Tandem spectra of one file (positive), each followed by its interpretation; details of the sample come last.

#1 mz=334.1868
97.0645 872 C6H9O+
99.0438 766 C5H7O2+
101.0599 643 C5H9O2+
109.0646 318 C7H9O+
113.0595 529 C6H9O2+
115.0758 553 C6H11O2+
123.0814 335 C8H11O+
131.0703 562 C6H11O3+
169.0871 435 C9H13O3+
215.1288 999 C11H19O4+
-> Ion formula probably C15H28NO7+. The call may need more than this one scan. RT 9.9 min.

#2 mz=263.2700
104.9924 63
109.1013 39
132.1386 999 C7H18NO+
245.1176 42
245.1540 67
245.2270 97
-> Ion formula probably C14H35N2O2+. RT 9.9 min.

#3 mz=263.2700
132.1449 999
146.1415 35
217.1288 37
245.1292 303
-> Ion formula probably C14H35N2O2+. This scan alone may not settle the call. Some main peaks are unassigned, so the spectrum may be mixed. RT 9.9 min.

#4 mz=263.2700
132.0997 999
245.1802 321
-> Ion formula probably C14H35N2O2+. This scan alone may not settle the call. Some main peaks are unassigned, so the spectrum may be mixed. RT 9.7 min.

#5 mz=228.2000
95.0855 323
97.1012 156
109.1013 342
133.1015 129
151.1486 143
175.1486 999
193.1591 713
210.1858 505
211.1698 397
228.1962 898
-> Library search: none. No confident formula. RT 9.8 min.

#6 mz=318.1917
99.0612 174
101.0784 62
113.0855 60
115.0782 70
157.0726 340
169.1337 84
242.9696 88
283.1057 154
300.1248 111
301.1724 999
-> The ion is C15H28NO6+. This scan alone may not settle the call. Some main peaks are unassigned, so the spectrum may be mixed. RT 9.8 min.

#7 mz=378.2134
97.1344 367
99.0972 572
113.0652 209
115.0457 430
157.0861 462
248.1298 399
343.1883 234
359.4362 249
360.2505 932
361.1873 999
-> Ion formula probably C17H32NO8+. This scan alone may not settle the call. RT 9.8 min.

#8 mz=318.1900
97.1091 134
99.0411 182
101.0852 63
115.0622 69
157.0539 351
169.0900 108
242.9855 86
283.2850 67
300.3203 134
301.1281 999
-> The ion is C15H28NO6+. This scan alone may not settle the call. Some main peaks are unassigned, so the spectrum may be mixed. RT 9.9 min.

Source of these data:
Acquired on: LTQ Velos ETD
Preparation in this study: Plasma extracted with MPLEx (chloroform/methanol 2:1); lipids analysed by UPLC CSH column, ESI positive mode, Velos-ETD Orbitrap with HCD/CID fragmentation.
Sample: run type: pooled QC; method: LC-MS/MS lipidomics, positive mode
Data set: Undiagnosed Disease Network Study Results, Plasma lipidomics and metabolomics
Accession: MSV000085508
